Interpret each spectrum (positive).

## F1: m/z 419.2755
mz:419.274 int:999 (precursor) / mz:297.278 int:375 (C19H37O2+) / mz:298.283 int:265
Annotation: Best ion formula, uncertain: C23H40NaO5+. This ion alone may not settle the call. Eluted at 8.6 min.

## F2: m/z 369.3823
mz:324.324 int:999 (C21H42NO+ (C2H7N lost)) / mz:369.384 int:225 (precursor) / mz:325.327 int:219
Annotation: Likely Stearamidopropyl dimethylamine, CCCCCCCCCCCCCCCCCC(=O)NCCCN(C)C or a close isomer (C23H48N2O, [M+H]+). Likely class: Fatty Acyls. Eluted at 8.7 min.
Possible structures for C23H48N2O [M+H]+ (probability): Stearamidopropyl dimethylamine, CCCCCCCCCCCCCCCCCC(=O)NCCCN(C)C (80%); other (20%)

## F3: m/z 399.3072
mz:399.307 int:999 (precursor) / mz:311.293 int:500 (C20H39O2+ (CH5NaO3 lost)) / mz:312.296 int:95
Annotation: Tentatively 2-[2-[2-(2-tridecan-7-yloxyethoxy)ethoxy]ethoxy]ethanol, CCCCCCC(CCCCCC)OCCOCCOCCOCCO or a related isomer (C21H44O5, [M+Na]+). This ion alone may not settle the call. Eluted at 9.3 min.

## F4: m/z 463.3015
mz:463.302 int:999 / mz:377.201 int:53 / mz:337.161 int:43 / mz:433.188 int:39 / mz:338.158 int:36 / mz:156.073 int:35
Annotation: Best ion formula, uncertain: C27H43O6+. Eluted at 8.6 min.

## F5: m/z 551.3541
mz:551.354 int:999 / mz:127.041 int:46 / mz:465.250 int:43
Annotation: The ion is C29H52NaO8+. A better scan would help confirm this. Eluted at 8.5 min.

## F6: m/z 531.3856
mz:531.384 int:999 (precursor) / mz:473.343 int:36 / mz:201.112 int:34 (C10H17O4+) / mz:283.269 int:31
Annotation: Likely formula C27H56O8 ([M+Na]+, ion C27H56NaO8+). Likely class: Organooxygen compounds. This ion alone may not settle the call. Eluted at 8.8 min.

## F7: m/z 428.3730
mz:309.278 int:999 (C20H37O2+) / mz:310.281 int:208 / mz:428.372 int:121 (precursor)
Annotation: Tentatively CCCCCCCCC=CCCCCCCCC(=O)OCC[N+](C)(CCO)CCO or a related isomer (C25H50NO4, [M]+). Eluted at 8.4 min.
Possible structures for C25H50NO4 [M]+ (probability): CCCCCCCCC=CCCCCCCCC(=O)OCC[N+](C)(CCO)CCO (59%); other (41%)

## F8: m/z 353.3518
mz:353.352 int:999 (precursor) / mz:324.324 int:157 (C21H42NO+ (CH3N lost)) / mz:309.325 int:39 (C20H41N2+ (C2H4O lost)) / mz:325.328 int:25 / mz:338.340 int:21 / mz:141.100 int:13 (C7H13N2O+) / mz:351.340 int:11 / mz:339.348 int:9 / mz:310.332 int:8 / mz:335.354 int:8
Annotation: Likely formula C22H44N2O ([M+H]+, ion C22H45N2O+). Eluted at 8.6 min.
Possible structures (probability): 2-(2-heptadecyl-4,5-dihydroimidazol-1-yl)ethanol, CCCCCCCCCCCCCCCCCC1=NCCN1CCO as [M+H]+ (43%); CCCCCCCCCCCCCCCC1=NCC[N+]1(CC)CCO as [M]+ (4%); other (53%)

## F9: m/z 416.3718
mz:297.278 int:999 (C19H37O2+) / mz:298.280 int:230 / mz:416.367 int:132 / mz:414.202 int:73
Annotation: The ion is C24H50NO4+. A better scan would help confirm this. Eluted at 8.5 min.

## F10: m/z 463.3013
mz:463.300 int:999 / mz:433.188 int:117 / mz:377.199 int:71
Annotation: The ion is C25H44NaO6+. This ion alone may not settle the call. Eluted at 8.5 min.

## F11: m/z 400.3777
mz:311.294 int:999 (C20H39O2+ (C4H11NO lost)) / mz:312.296 int:216 / mz:400.376 int:103 (precursor)
Annotation: Tentatively 2-hydroxyethyl-dimethyl-(2-octadecanoyloxyethyl)azanium, CCCCCCCCCCCCCCCCCC(=O)OCC[N+](C)(C)CCO or a related isomer (C24H50NO3, [M]+). Eluted at 9.1 min.
Possible structures for C24H50NO3 [M]+ (probability): 2-hydroxyethyl-dimethyl-(2-octadecanoyloxyethyl)azanium, CCCCCCCCCCCCCCCCCC(=O)OCC[N+](C)(C)CCO (59%); other (41%)

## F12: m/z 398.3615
mz:309.277 int:999 (C20H37O2+ (C4H11NO lost)) / mz:310.281 int:192 / mz:398.360 int:102 (precursor) / mz:311.284 int:59
Annotation: Tentatively CCCCCCCCC=CCCCCCCCC(=O)OCC[N+](C)(C)CCO or a related isomer (C24H48NO3, [M]+). Likely class: Fatty Acyls. Eluted at 8.6 min.
Possible structures for C24H48NO3 [M]+ (probability): CCCCCCCCC=CCCCCCCCC(=O)OCC[N+](C)(C)CCO (58%); other (42%)

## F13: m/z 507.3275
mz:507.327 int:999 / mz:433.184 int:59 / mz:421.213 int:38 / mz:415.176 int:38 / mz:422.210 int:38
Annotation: Best ion formula, uncertain: C29H47O7+. A better scan would help confirm this. Eluted at 8.5 min.

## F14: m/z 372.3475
mz:283.262 int:999 (C18H35O2+ (C4H11NO lost)) / mz:310.309 int:223 (C20H40NO+ (C2H6O2 lost)) / mz:284.265 int:159 / mz:372.346 int:89 (precursor) / mz:311.312 int:70
Annotation: Likely formula C22H45NO3 ([M+H]+, ion C22H46NO3+). Eluted at 8.4 min.
Possible structures for C22H46NO3 [M]+ (probability): 2-hexadecanoyloxyethyl-(2-hydroxyethyl)-dimethylazanium, CCCCCCCCCCCCCCCC(=O)OCC[N+](C)(C)CCO (11%); other (89%)

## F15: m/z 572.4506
mz:283.261 int:999 (C18H35O2+) / mz:215.127 int:944 (C11H19O4+) / mz:572.452 int:297 (precursor) / mz:284.264 int:177 / mz:216.129 int:122 / mz:285.260 int:52 (C21H33+)
Annotation: Best ion formula, uncertain: C32H62NO7+. Eluted at 8.8 min.
Possible structures for C32H62NO7 [M]+ (probability): CCCCCCCCCCCCCCCC(=O)OCC[N+](C)(CCO)CCOC(=O)CCCCCCCC(=O)O (in silico) (14%); other (86%)

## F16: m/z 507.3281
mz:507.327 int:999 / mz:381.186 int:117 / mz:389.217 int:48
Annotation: The ion is C29H47O7+. A better scan would help confirm this. Eluted at 8.5 min.

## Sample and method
Source given for the study: Homo sapiens
Instrument: maXis
Sample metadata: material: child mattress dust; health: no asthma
Data set: Mattress Dust
